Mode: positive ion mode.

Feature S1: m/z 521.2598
{"peaks": [[70.0654,5522,"C4H8N+"],[72.0810,2137,"C4H10N+"],[84.0445,839,"C4H6NO+"],[84.0809,3372,"C5H10N+"],[86.0965,10000,"C5H12N+"],[110.0714,853,"C5H8N3+"],[116.0708,2330,"C5H10NO2+"],[120.0811,1832,"C8H10N+"],[128.1073,2401,"C7H14NO+"],[129.1025,3420,"C6H13N2O+"],[130.0654,841,"C9H8N+"],[136.0760,3733,"C8H10NO+"],[159.0917,3088,"C10H11N2+"],[213.1237,925,"C10H17N2O3+"],[229.1549,1248,"C11H21N2O3+"],[247.1292,868,"C10H19N2O5+"],[265.1181,1730,"C13H17N2O4+"],[293.1134,2183,"C14H17N2O5+"]]}
Interpretation: Likely formula C25H36N4O8 ([M+H]+, ion C25H37N4O8+). A better scan would help confirm this. RT = 162 s.
Ranked candidates for C25H36N4O8 [M+H]+: CCC(C)C(NC(=O)C(CCC(=O)O)NC(=O)C(N)Cc1ccc(O)cc1)C(=O)N1CCCC1C(=O)O (in silico) (6%); CC(C)CC(NC(=O)C(CCC(=O)O)NC(=O)C(N)Cc1ccc(O)cc1)C(=O)N1CCCC1C(=O)O (in silico) (6%); other (88%)

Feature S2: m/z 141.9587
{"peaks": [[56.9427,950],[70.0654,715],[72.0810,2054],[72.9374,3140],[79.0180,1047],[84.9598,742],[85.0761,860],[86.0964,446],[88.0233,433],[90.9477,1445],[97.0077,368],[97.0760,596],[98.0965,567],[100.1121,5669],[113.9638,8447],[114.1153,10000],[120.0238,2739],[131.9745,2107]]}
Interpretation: Reads as inorganic or metal-containing ion. RT = 169 s

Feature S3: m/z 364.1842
{"peaks": [[60.0448,679,"C2H6NO+"],[70.0654,1813,"C4H8N+"],[72.0810,1085,"C4H10N+"],[84.0810,947,"C5H10N+"],[86.0965,4282,"C5H12N+"],[87.0553,1261,"C3H7N2O+"],[120.0809,5078,"C8H10N+"],[129.1024,623,"C6H13N2O+"],[132.1022,607,"C6H14NO2+"],[154.0840,916,"C6H13NNaO2+"],[162.0911,1042,"C10H12NO+"],[173.1287,4209,"C8H17N2O2+"],[201.1238,676,"C9H17N2O3+"],[207.1130,10000,"C11H15N2O2+"],[233.0899,646,"C10H14N2NaO3+"],[235.1075,1787,"C12H15N2O3+"],[251.1001,1542,"C10H16N2NaO4+"],[364.1844,5063,"precursor"]]}
Interpretation: Ion formula probably C16H27N3NaO5+. RT = 165 s

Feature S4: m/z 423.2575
{"peaks": [[56.0500,949,"C3H6N+"],[70.0654,6904,"C4H8N+"],[72.0810,2310,"C4H10N+"],[84.0809,2534,"C5H10N+"],[86.0965,10000,"C5H12N+"],[104.0528,742],[110.0715,804,"C5H8N3+"],[116.0708,1482,"C5H10NO2+"],[120.0810,5913,"C8H10N+"],[129.1024,1841,"C6H13N2O+"],[143.1181,771,"C7H15N2O+"],[166.0863,1032,"C9H12NO2+"],[173.0924,933,"C7H13N2O3+"],[197.0900,1624,"C7H14N2NaO3+"],[227.0789,839],[264.1685,874,"C12H23N3NaO2+"],[310.1739,3994,"C13H25N3NaO4+"],[423.2577,4019,"precursor"]]}
Interpretation: Ion formula probably C19H36N4NaO5+. RT = 166 s

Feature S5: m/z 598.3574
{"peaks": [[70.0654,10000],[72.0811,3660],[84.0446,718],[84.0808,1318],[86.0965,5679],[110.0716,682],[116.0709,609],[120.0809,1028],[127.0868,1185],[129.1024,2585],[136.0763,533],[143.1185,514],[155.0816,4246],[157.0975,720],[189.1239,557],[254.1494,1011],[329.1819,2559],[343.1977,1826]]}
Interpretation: Fragments with one fitting formula: 157.0975 C7H13N2O2+, 155.0816 C7H11N2O2+, 143.1185 C7H15N2O+, 136.0763 C8H10NO+, 129.1024 C6H13N2O+, 127.0868 C6H11N2O+, 120.0809 C8H10N+, 116.0709 C5H10NO2+, 86.0965 C5H12N+, 84.0808 C5H10N+, 84.0446 C4H6NO+, 72.0811 C4H10N+, 70.0654 C4H8N+. Commonly read as 86.0965 (leucine or isoleucine immonium), 70.0654 (proline immonium), though other structures fit. RT = 164 s

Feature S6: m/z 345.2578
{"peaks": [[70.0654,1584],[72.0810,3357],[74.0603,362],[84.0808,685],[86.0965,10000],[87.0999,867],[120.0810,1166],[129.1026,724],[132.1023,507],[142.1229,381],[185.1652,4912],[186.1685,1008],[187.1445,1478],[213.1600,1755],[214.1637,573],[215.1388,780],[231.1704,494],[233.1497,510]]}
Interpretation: Likely formula C17H33N3O4 ([M+H]+, ion C17H34N3O4+). The selected precursor is its M+1 isotope peak. RT = 162 s

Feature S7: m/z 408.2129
{"peaks": [[69.0702,394],[70.0654,1993,"C4H8N+"],[72.0811,891,"C4H10N+"],[84.0445,660,"C4H6NO+"],[84.0809,657,"C5H10N+"],[86.0965,10000,"C5H12N+"],[87.0999,594],[102.0549,595,"C4H8NO2+"],[110.0714,417,"C5H8N3+"],[120.0810,2048,"C8H10N+"],[129.1024,776,"C6H13N2O+"],[136.0761,653,"C8H10NO+"],[166.0864,975,"C9H12NO2+"],[215.1391,2771,"C10H19N2O3+"],[216.1422,363],[231.1127,729,"C13H15N2O2+"],[243.1338,2145,"C11H19N2O4+"],[277.1181,881,"C14H17N2O4+"]]}
Interpretation: Tentatively Ile-Glu-Phe, CCC(C)C(N)C(=O)NC(CCC(=O)O)C(=O)NC(Cc1ccccc1)C(=O)O or a related isomer (C20H29N3O6, [M+H]+). RT = 164 s.
Ranked candidates for C20H29N3O6 [M+H]+: Ile-Glu-Phe, CCC(C)C(N)C(=O)NC(CCC(=O)O)C(=O)NC(Cc1ccccc1)C(=O)O (34%); Leu-Glu-Phe, CC(C)CC(N)C(=O)NC(CCC(=O)O)C(=O)NC(Cc1ccccc1)C(=O)O (9%); Glu-Ile-Phe, CCC(C)C(NC(=O)C(N)CCC(=O)O)C(=O)NC(Cc1ccccc1)C(=O)O (4%); other (53%)

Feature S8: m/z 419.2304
{"peaks": [[56.0500,1420,"C3H6N+"],[70.0654,10000,"C4H8N+"],[72.0810,4253,"C4H10N+"],[84.0444,617,"C4H6NO+"],[84.0809,2169,"C5H10N+"],[86.0965,6333,"C5H12N+"],[104.0529,5293],[110.0714,712,"C5H8N3+"],[116.0707,571,"C5H10NO2+"],[120.0810,3108,"C8H10N+"],[129.1025,3762,"C6H13N2O+"],[132.1023,729,"C6H14NO2+"],[136.0760,644,"C8H10NO+"],[150.0584,2096],[188.0712,706,"C11H10NO2+"],[215.1393,740,"C10H19N2O3+"],[263.1394,3442,"C14H19N2O3+"],[264.1431,597]]}
Interpretation: Ion formula probably C21H31N4O5+. RT = 162 s

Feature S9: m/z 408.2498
{"peaks": [[70.0654,1149,"C4H8N+"],[72.0811,481,"C4H10N+"],[84.0809,585,"C5H10N+"],[86.0965,10000,"C5H12N+"],[87.1000,429],[120.0810,6060,"C8H10N+"],[121.0843,750],[128.1073,817,"C7H14NO+"],[129.1024,657,"C6H13N2O+"],[132.1020,556,"C6H14NO2+"],[136.0760,9829,"C8H10NO+"],[137.0793,887],[165.1022,623,"C9H13N2O+"],[233.1643,564,"C14H21N2O+"],[249.1597,6890,"C14H21N2O2+"],[250.1633,1099],[276.1342,654,"C14H18N3O3+"],[277.1545,1284,"C15H21N2O3+"]]}
Interpretation: Tentatively Tyr-Leu-Ile, CCC(C)C(NC(=O)C(CC(C)C)NC(=O)C(N)Cc1ccc(O)cc1)C(=O)O or a related isomer (C21H33N3O5, [M+H]+). RT = 168 s

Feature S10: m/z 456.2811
{"peaks": [[70.0654,6987,"C4H8N+"],[72.0810,2119,"C4H10N+"],[84.0809,1022,"C5H10N+"],[86.0965,10000,"C5H12N+"],[116.0708,803,"C5H10NO2+"],[120.0810,867,"C8H10N+"],[127.0868,1259,"C6H11N2O+"],[129.1024,1083,"C6H13N2O+"],[132.1023,526,"C6H14NO2+"],[136.0761,604,"C8H10NO+"],[143.1182,1484,"C7H15N2O+"],[155.0816,4299,"C7H11N2O2+"],[189.1238,498,"C8H17N2O3+"],[212.1030,1063,"C9H14N3O3+"],[213.0870,623,"C9H13N2O4+"],[228.1345,1044,"C10H18N3O3+"],[229.1546,629,"C11H21N2O3+"],[456.2827,621,"precursor"]]}
Interpretation: Likely formula C21H37N5O6 ([M+H]+, ion C21H38N5O6+). RT = 162 s

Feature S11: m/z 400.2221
{"peaks": [[70.0654,1721,"C4H8N+"],[72.0810,2142,"C4H10N+"],[84.0810,365],[86.0965,10000,"C5H12N+"],[120.0810,424,"C8H10N+"],[129.1025,1207,"C6H13N2O+"],[132.1023,442,"C6H14NO2+"],[143.1181,1615,"C7H15N2O+"],[157.0970,584,"C7H13N2O2+"],[171.1127,748,"C8H15N2O2+"],[188.0685,566,"C9H11NNaO2+"],[195.0770,563,"C9H11N2O3+"],[225.1597,371],[231.1702,326],[245.1859,1035,"C12H25N2O3+"],[253.1525,418,"C11H22N2NaO3+"],[270.1812,834,"C13H24N3O3+"],[400.2204,1016,"precursor"]]}
Interpretation: Likely formula C20H31N3O4 ([M+Na]+, ion C20H31N3NaO4+). A better scan would help confirm this. RT = 170 s

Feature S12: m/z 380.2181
{"peaks": [[70.0654,1987,"C4H8N+"],[72.0810,828,"C4H10N+"],[74.0603,1638,"C3H8NO+"],[84.0809,1205,"C5H10N+"],[86.0965,10000,"C5H12N+"],[87.0998,609],[110.0712,582,"C5H8N3+"],[120.0809,1959,"C8H10N+"],[129.1024,1136,"C6H13N2O+"],[132.1022,437,"C6H14NO2+"],[142.1229,1672,"C8H16NO+"],[166.0864,1620,"C9H12NO2+"],[169.1338,496,"C9H17N2O+"],[187.1444,3904,"C9H19N2O2+"],[188.1481,429],[215.1389,2688,"C10H19N2O3+"],[216.1423,431],[267.1337,1683,"C13H19N2O4+"]]}
Interpretation: Tentatively Ile-Thr-Phe, CCC(C)C(N)C(=O)NC(C(=O)NC(Cc1ccccc1)C(=O)O)C(C)O or a related isomer (C19H29N3O5, [M+H]+). Likely class: Polypeptides. RT = 162 s.
Ranked candidates for C19H29N3O5 [M+H]+: Ile-Thr-Phe, CCC(C)C(N)C(=O)NC(C(=O)NC(Cc1ccccc1)C(=O)O)C(C)O (56%); Leu-Thr-Phe, CC(C)CC(N)C(=O)NC(C(=O)NC(Cc1ccccc1)C(=O)O)C(C)O (8%); other (36%)

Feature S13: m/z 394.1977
{"peaks": [[70.0654,1963,"C4H8N+"],[72.0810,1475,"C4H10N+"],[84.0809,491,"C5H10N+"],[86.0965,10000,"C5H12N+"],[87.0999,563],[114.0916,789,"C6H12NO+"],[120.0810,2418,"C8H10N+"],[129.1026,486,"C6H13N2O+"],[136.0760,838,"C8H10NO+"],[153.1024,793,"C8H13N2O+"],[166.0863,1925,"C9H12NO2+"],[183.1131,900,"C9H15N2O2+"],[201.1064,473],[201.1237,1461,"C9H17N2O3+"],[229.1183,1686,"C10H17N2O4+"],[235.1077,545,"C12H15N2O3+"],[235.1440,512,"C13H19N2O2+"],[281.1131,1243,"C13H17N2O5+"]]}
Interpretation: Likely formula C19H27N3O6 ([M+H]+, ion C19H28N3O6+). RT = 160 s.
Ranked candidates for C19H27N3O6 [M+H]+: Ile-Asp-Phe, CCC(C)C(N)C(=O)NC(CC(=O)O)C(=O)NC(Cc1ccccc1)C(=O)O (20%); Leu-Asp-Phe, CC(C)CC(N)C(=O)NC(CC(=O)O)C(=O)NC(Cc1ccccc1)C(=O)O (11%); other (69%)

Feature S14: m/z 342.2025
{"peaks": [[70.0654,1602,"C4H8N+"],[72.0810,4036,"C4H10N+"],[84.0445,1119,"C4H6NO+"],[86.0965,10000,"C5H12N+"],[87.0998,572],[118.0864,1534,"C5H12NO2+"],[132.1021,7607,"C6H14NO2+"],[133.1054,473],[138.0917,341],[155.1179,247],[183.1131,4585,"C9H15N2O2+"],[183.1494,1030,"C10H19N2O+"],[184.1165,464],[185.1651,208],[197.1288,718,"C10H17N2O2+"],[211.1079,411,"C10H15N2O3+"],[211.1444,344]]}
Interpretation: Likely formula C16H27N3O5 ([M+H]+, ion C16H28N3O5+). Likely class: Carboxylic acids and derivatives. RT = 164 s.
Ranked candidates for C16H27N3O5 [M+H]+: CC(C)CC(NC(=O)C(NC(=O)C1CCC(=O)N1)C(C)C)C(=O)O (in silico) (9%); CCC(C)C(NC(=O)C(NC(=O)C1CCC(=O)N1)C(C)C)C(=O)O (in silico) (4%); other (87%)

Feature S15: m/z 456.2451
{"peaks": [[70.0654,9746,"C4H8N+"],[72.0810,8018,"C4H10N+"],[84.0809,1599,"C5H10N+"],[86.0965,10000,"C5H12N+"],[110.0715,1215,"C5H8N3+"],[116.0707,1162,"C5H10NO2+"],[120.0808,1017,"C8H10N+"],[129.1025,4507,"C6H13N2O+"],[132.1022,1034,"C6H14NO2+"],[136.0761,1273,"C8H10NO+"],[155.0815,1290,"C7H11N2O2+"],[183.1133,802,"C9H15N2O2+"],[183.1496,1307,"C10H19N2O+"],[200.1398,2147,"C9H18N3O2+"],[212.1031,1050,"C9H14N3O3+"],[228.1344,1965,"C10H18N3O3+"],[229.1545,1874,"C11H21N2O3+"],[297.1557,2280,"C13H21N4O4+"]]}
Interpretation: Ion formula probably C20H34N5O7+. RT = 160 s

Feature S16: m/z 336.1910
{"peaks": [[70.0654,650,"C4H8N+"],[84.0809,1417,"C5H10N+"],[86.0965,7441,"C5H12N+"],[89.0598,1135],[97.0649,496,"C6H9O+"],[120.0810,7886,"C8H10N+"],[121.0843,780],[132.1021,433,"C6H14NO2+"],[143.1181,10000,"C7H15N2O+"],[144.1214,703],[161.0453,539],[166.0864,3938,"C9H12NO2+"],[167.0898,434],[171.1129,1814,"C8H15N2O2+"],[177.1027,1024,"C10H13N2O+"],[189.0405,1399],[205.0974,459,"C11H13N2O2+"],[233.1648,665,"C14H21N2O+"]]}
Interpretation: Tentatively Gly-Leu-Phe, CC(C)CC(NC(=O)CN)C(=O)NC(Cc1ccccc1)C(=O)O or a related isomer (C17H25N3O4, [M+H]+). RT = 170 s.
Ranked candidates for C17H25N3O4 [M+H]+: Gly-Leu-Phe, CC(C)CC(NC(=O)CN)C(=O)NC(Cc1ccccc1)C(=O)O (29%); Gly-Phe-Leu, CC(C)CC(NC(=O)C(Cc1ccccc1)NC(=O)CN)C(=O)O (5%); Gly-Phe-Ile, CCC(C)C(NC(=O)C(Cc1ccccc1)NC(=O)CN)C(=O)O (5%); Gly-Ile-Phe, CCC(C)C(NC(=O)CN)C(=O)NC(Cc1ccccc1)C(=O)O (5%); other (56%)

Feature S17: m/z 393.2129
{"peaks": [[70.0654,3350,"C4H8N+"],[72.0810,1827,"C4H10N+"],[84.0809,823,"C5H10N+"],[86.0965,10000,"C5H12N+"],[110.0714,696,"C5H8N3+"],[114.0916,690,"C6H12NO+"],[120.0809,3413,"C8H10N+"],[128.1070,797,"C7H14NO+"],[129.1024,1357,"C6H13N2O+"],[132.1021,632,"C6H14NO2+"],[136.0759,2155,"C8H10NO+"],[143.1181,727,"C7H15N2O+"],[149.0234,1243,"C8H5O3+"],[166.0863,1359,"C9H12NO2+"],[200.1399,1335,"C9H18N3O2+"],[229.1183,635,"C10H17N2O4+"],[235.1438,850,"C13H19N2O2+"],[273.1810,678,"C13H25N2O4+"]]}
Interpretation: Likely formula C19H28N4O5 ([M+H]+, ion C19H29N4O5+). Likely class: Polypeptides. A better scan would help confirm this. RT = 164 s

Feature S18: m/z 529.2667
{"peaks": [[55.0547,495,"C4H7+"],[70.0654,1555,"C4H8N+"],[72.0811,10000,"C4H10N+"],[86.0965,2725,"C5H12N+"],[120.0810,768,"C8H10N+"],[136.0760,3569,"C8H10NO+"],[166.0864,1534,"C9H12NO2+"],[173.1286,1864,"C8H17N2O2+"],[178.0863,586,"C10H12NO2+"],[192.1022,2164,"C11H14NO2+"],[201.1237,757,"C9H17N2O3+"],[230.0811,1443,"C13H12NO3+"],[237.1234,1555,"C12H17N2O3+"],[247.1077,3911,"C13H15N2O3+"],[248.1112,544],[265.1183,1165,"C13H17N2O4+"],[265.1547,2512,"C14H21N2O3+"],[346.1761,1138,"C18H24N3O4+"]]}
Interpretation: Ion formula probably C27H37N4O7+. This spectrum alone may not be enough to confirm it. RT = 170 s

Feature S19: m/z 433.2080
{"peaks": [[70.0654,3616,"C4H8N+"],[72.0811,10000,"C4H10N+"],[84.0444,735,"C4H6NO+"],[84.0809,1245,"C5H10N+"],[86.0965,4570,"C5H12N+"],[102.0550,1523,"C4H8NO2+"],[120.0810,937,"C8H10N+"],[129.1023,1174,"C6H13N2O+"],[130.0653,831,"C9H8N+"],[146.0601,704,"C9H8NO+"],[159.0916,1138,"C10H11N2+"],[183.1130,692,"C9H15N2O2+"],[188.0709,7104,"C11H10NO2+"],[189.0743,1021],[201.1238,5649,"C9H17N2O3+"],[205.0974,3196,"C11H13N2O2+"],[229.1182,3684,"C10H17N2O4+"],[316.1293,901,"C16H18N3O4+"]]}
Interpretation: Tentatively CC(C)C(N)C(=O)NC(CCC(=O)O)C(=O)NC(Cc1c[nH]c2ccccc12)C(=O)O or a related isomer (C21H28N4O6, [M+H]+). Likely class: Polypeptides. RT = 159 s.
Ranked candidates for C21H28N4O6 [M+H]+: CC(C)C(N)C(=O)NC(CCC(=O)O)C(=O)NC(Cc1c[nH]c2ccccc12)C(=O)O (34%); CC(C)C(NC(=O)C(N)CCC(=O)O)C(=O)NC(Cc1c[nH]c2ccccc12)C(=O)O (7%); other (59%)

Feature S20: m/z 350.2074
{"peaks": [[69.0702,358],[70.0654,972,"C4H8N+"],[72.0810,385],[84.0809,381],[86.0965,10000,"C5H12N+"],[87.0999,602],[120.0810,4199,"C8H10N+"],[121.0842,302],[129.1025,478,"C6H13N2O+"],[132.1022,289],[157.1336,3552,"C8H17N2O+"],[158.1370,390],[166.0864,2308,"C9H12NO2+"],[185.1288,2737,"C9H17N2O2+"],[186.1318,271],[191.1182,1926,"C11H15N2O+"],[219.1129,396],[237.1234,1323,"C12H17N2O3+"]]}
Interpretation: [M+H]+ of C18H27N3O4; probably Ile-Ala-Phe, CCC(C)C(N)C(=O)NC(C)C(=O)NC(Cc1ccccc1)C(=O)O or a near isomer. Likely class: Polypeptides. RT = 162 s.
Ranked candidates for C18H27N3O4 [M+H]+: Ile-Ala-Phe, CCC(C)C(N)C(=O)NC(C)C(=O)NC(Cc1ccccc1)C(=O)O (71%); Leu-Ala-Phe, CC(C)CC(N)C(=O)NC(C)C(=O)NC(Cc1ccccc1)C(=O)O (6%); other (23%)

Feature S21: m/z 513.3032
{"peaks": [[70.0654,10000,"C4H8N+"],[72.0811,5234,"C4H10N+"],[84.0445,1082,"C4H6NO+"],[84.0809,1301,"C5H10N+"],[86.0601,845,"C4H8NO+"],[86.0965,7026,"C5H12N+"],[110.0714,4417,"C5H8N3+"],[120.0809,2063,"C8H10N+"],[127.0867,1071,"C6H11N2O+"],[129.1024,1654,"C6H13N2O+"],[130.0654,941,"C9H8N+"],[136.0759,869,"C8H10NO+"],[143.1181,635,"C7H15N2O+"],[155.0817,2075,"C7H11N2O2+"],[159.1130,536,"C7H15N2O2+"],[212.1033,669,"C9H14N3O3+"],[286.1761,3950,"C13H24N3O4+"],[336.1558,581,"C16H22N3O5+"]]}
Interpretation: Ion formula probably C23H41N6O7+. This ion alone may not settle the call. RT = 161 s

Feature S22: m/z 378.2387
{"peaks": [[69.0702,210],[72.0810,4026,"C4H10N+"],[86.0965,10000,"C5H12N+"],[87.0998,600],[120.0809,1320,"C8H10N+"],[166.0863,643,"C9H12NO2+"],[176.1072,282],[185.1651,7393,"C10H21N2O+"],[186.1685,782],[213.1599,2333,"C11H21N2O2+"],[214.1635,282],[233.1647,214],[265.1545,323]]}
Interpretation: Tentatively Val-Ile-Phe, CCC(C)C(NC(=O)C(N)C(C)C)C(=O)NC(Cc1ccccc1)C(=O)O or a related isomer (C20H31N3O4, [M+H]+). Likely class: Polypeptides. RT = 169 s.
Ranked candidates for C20H31N3O4 [M+H]+: Val-Leu-Phe, CC(C)CC(NC(=O)C(N)C(C)C)C(=O)NC(Cc1ccccc1)C(=O)O (19%); Val-Ile-Phe, CCC(C)C(NC(=O)C(N)C(C)C)C(=O)NC(Cc1ccccc1)C(=O)O (8%); other (73%)

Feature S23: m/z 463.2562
{"peaks": [[56.0500,754,"C3H6N+"],[70.0654,10000,"C4H8N+"],[72.0811,2072,"C4H10N+"],[84.0809,984,"C5H10N+"],[86.0965,7651,"C5H12N+"],[104.0529,2610],[120.0810,7905,"C8H10N+"],[129.1025,1973,"C6H13N2O+"],[136.0762,1193,"C8H10NO+"],[157.0972,1819,"C7H13N2O2+"],[167.0816,1506,"C8H11N2O2+"],[173.1288,1646,"C8H17N2O2+"],[185.0923,1855,"C8H13N2O3+"],[201.1238,916,"C9H17N2O3+"],[207.1131,2246,"C11H15N2O2+"],[235.1075,764,"C12H15N2O3+"],[263.1417,1079],[279.1702,1324,"C15H23N2O3+"]]}
Interpretation: Ion formula probably C23H35N4O6+. RT = 171 s

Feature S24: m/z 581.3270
{"peaks": [[70.0654,10000,"C4H8N+"],[72.0811,3748,"C4H10N+"],[74.0602,792,"C3H8NO+"],[84.0445,986,"C4H6NO+"],[84.0809,1708,"C5H10N+"],[86.0965,7266,"C5H12N+"],[110.0714,1372,"C5H8N3+"],[120.0810,2406,"C8H10N+"],[129.1024,2235,"C6H13N2O+"],[132.1022,959,"C6H14NO2+"],[136.0759,1294,"C8H10NO+"],[155.0816,1414,"C7H11N2O2+"],[169.1335,1521,"C9H17N2O+"],[197.1289,1146,"C10H17N2O2+"],[337.1484,721],[355.1584,4260],[468.2430,1066,"C19H35N5NaO7+"],[581.3271,1672,"precursor"]]}
Interpretation: Likely formula C25H46N6O8 ([M+Na]+, ion C25H46N6NaO8+). This ion alone may not settle the call. RT = 169 s

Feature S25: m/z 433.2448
{"peaks": [[70.0654,10000,"C4H8N+"],[72.0811,3384,"C4H10N+"],[84.0809,825,"C5H10N+"],[86.0965,7910,"C5H12N+"],[120.0810,5327,"C8H10N+"],[127.0868,864,"C6H11N2O+"],[129.1023,1125,"C6H13N2O+"],[143.1180,824,"C7H15N2O+"],[155.0817,4299,"C7H11N2O2+"],[159.0918,844,"C10H11N2+"],[166.0863,2466,"C9H12NO2+"],[171.1129,588,"C8H15N2O2+"],[183.1495,2681,"C10H19N2O+"],[188.0709,885,"C11H10NO2+"],[205.0976,602,"C11H13N2O2+"],[211.1445,637,"C11H19N2O2+"],[263.1396,815,"C14H19N2O3+"],[268.1651,963,"C13H22N3O3+"]]}
Interpretation: Ion formula probably C22H33N4O5+. RT = 171 s

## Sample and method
Organism or sample type: Neisseria mucosa
MS platform: Q Exactive
Study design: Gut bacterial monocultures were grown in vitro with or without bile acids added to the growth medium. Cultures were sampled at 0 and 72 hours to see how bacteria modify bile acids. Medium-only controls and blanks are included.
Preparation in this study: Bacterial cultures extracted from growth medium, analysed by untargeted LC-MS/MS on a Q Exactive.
Sample metadata: material: bacterial culture; strain: G000186165 | Neisseria mucosa C102; treatment: bile acids added; time: 72 h
Title: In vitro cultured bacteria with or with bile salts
